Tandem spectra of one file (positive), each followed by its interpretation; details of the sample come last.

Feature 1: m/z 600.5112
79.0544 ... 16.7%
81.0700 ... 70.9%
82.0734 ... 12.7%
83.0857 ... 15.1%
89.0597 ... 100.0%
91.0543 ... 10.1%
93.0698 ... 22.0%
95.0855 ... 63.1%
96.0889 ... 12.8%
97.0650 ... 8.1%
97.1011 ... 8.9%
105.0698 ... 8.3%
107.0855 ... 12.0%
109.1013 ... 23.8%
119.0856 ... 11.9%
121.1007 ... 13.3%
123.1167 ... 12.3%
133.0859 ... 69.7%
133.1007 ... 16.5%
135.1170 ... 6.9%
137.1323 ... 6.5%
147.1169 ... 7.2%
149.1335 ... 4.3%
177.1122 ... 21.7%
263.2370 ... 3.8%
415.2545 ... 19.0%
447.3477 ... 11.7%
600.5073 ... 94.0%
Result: Low-mass fragments fit 147.1169 C11H15+, 137.1323 C10H17+, 135.1170 C10H15+, 133.1007 C10H13+, 133.0859 C6H13O3+, 123.1167 C9H15+, 121.1007 C9H13+, 119.0856 C9H11+, 109.1013 C8H13+, 107.0855 C8H11+, 105.0698 C8H9+, 97.1011 C7H13+, 97.0650 C6H9O+, 95.0855 C7H11+, 93.0698 C7H9+, 91.0543 C7H7+, 89.0597 C4H9O2+, 83.0857 C6H11+, 81.0700 C6H9+, 79.0544 C6H7+. Possible markers: 133.0859 (polyethylene glycol unit), 89.0597 (polyethylene glycol unit). Formula: undetermined. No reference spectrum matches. Eluted at 324 s.

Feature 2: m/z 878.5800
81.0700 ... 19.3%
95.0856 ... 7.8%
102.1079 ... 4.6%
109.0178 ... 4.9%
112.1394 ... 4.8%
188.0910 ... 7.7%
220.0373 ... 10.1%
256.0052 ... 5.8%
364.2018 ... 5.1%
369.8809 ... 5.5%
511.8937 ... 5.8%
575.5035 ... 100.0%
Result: Tentatively CCCCCC=CCC=CCCCCCCCC(=O)OC(COC(=O)CCCCCCCCCCCCCCC)COP(=O)(O)OCCNCC1(O)OCC(O)C(O)C1O or a related isomer (C45H84NO13P, [M+H]+). Class: Glycerophospholipids. Estimated probability 0.61. Eluted at 257 s.
Fragment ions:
  575.5035 C37H67O4+
  220.0373 C7H11NO5P+
  188.0910 C8H14NO4+
  95.0856 C7H11+
  81.0700 C6H9+
Candidates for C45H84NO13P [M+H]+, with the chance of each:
  61% CCCCCC=CCC=CCCCCCCCC(=O)OC(COC(=O)CCCCCCCCCCCCCCC)COP(=O)(O)OCCNCC1(O)OCC(O)C(O)C1O
  39% other

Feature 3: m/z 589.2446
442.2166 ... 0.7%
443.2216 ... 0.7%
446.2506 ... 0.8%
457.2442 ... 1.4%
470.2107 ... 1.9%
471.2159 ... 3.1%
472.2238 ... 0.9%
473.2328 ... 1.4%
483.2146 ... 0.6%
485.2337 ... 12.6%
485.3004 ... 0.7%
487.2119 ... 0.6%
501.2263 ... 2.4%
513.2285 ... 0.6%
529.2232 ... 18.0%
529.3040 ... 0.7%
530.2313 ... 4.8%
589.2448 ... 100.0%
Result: Ion formula probably C35H33N4O5+. Estimated probability 0.54. Eluted at 345 s.
Fragment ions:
  589.2448 precursor
  529.2232 C33H29N4O3+
  470.2107 C33H28NO2+
Candidates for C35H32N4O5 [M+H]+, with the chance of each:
  27% C=CC1=C(C)c2cc3[nH]c(c(C=CC(=O)O)c3C)c3c4nc(cc5[nH]c(cc1n2)c(C)c5CC)C(C)=C4C(=O)C3C(=O)OC
  73% other

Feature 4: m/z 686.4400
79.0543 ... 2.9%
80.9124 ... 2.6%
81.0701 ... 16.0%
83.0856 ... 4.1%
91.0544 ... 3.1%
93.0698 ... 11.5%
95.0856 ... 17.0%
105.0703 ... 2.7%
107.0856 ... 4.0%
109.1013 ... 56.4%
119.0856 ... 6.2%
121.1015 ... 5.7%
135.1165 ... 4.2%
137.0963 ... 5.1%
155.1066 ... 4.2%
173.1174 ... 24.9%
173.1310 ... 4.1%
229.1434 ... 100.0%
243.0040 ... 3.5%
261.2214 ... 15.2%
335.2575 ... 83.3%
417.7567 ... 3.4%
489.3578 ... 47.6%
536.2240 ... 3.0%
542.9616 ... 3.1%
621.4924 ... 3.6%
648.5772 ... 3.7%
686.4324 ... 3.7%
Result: Low-mass fragments fit 173.1174 C9H17O3+, 137.0963 C9H13O+, 121.1015 C9H13+, 119.0856 C9H11+, 109.1013 C8H13+, 95.0856 C7H11+, 93.0698 C7H9+, 81.0701 C6H9+. Candidate ion formulas, none certain: C35H64N3O8S+ 0.14; C43H60NO6+ 0.08. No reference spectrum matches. Eluted at 328 s.

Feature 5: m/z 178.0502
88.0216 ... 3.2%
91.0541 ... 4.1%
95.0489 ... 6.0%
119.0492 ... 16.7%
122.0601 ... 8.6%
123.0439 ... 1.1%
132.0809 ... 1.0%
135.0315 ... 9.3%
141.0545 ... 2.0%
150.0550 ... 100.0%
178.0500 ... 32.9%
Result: Ion C9H8NO3+, likely [M+H]+ of C9H7NO3; structure open. Estimated probability 0.80. Eluted at 267 s.
Fragment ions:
  178.0500 precursor
  150.0550 C8H8NO2+
  122.0601 C7H8NO+
  119.0492 C8H7O+
  95.0489 C6H7O+
  91.0541 C7H7+
Candidates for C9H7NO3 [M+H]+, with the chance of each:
  18% 5-Methoxyisatin, COc1ccc2c(c1)C(=O)C(=O)N2
  82% other

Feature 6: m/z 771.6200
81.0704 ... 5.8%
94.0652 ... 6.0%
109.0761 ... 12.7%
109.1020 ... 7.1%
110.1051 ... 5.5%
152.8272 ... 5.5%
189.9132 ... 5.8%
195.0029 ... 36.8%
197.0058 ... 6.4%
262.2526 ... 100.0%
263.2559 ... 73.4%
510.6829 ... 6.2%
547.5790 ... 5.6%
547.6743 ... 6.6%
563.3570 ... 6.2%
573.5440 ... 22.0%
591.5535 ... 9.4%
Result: Ion formula probably C44H84NO9+. What was isolated is the M+1 isotope of that ion. Eluted at 455 s.

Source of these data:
Organism: Zea mays, Bacillus subtilis
Instrument: Q-Exactive
Preparation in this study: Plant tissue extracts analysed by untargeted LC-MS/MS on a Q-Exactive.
Time: time point T3
Material: sprout
Data set: Corn Time Laps II
Keywords: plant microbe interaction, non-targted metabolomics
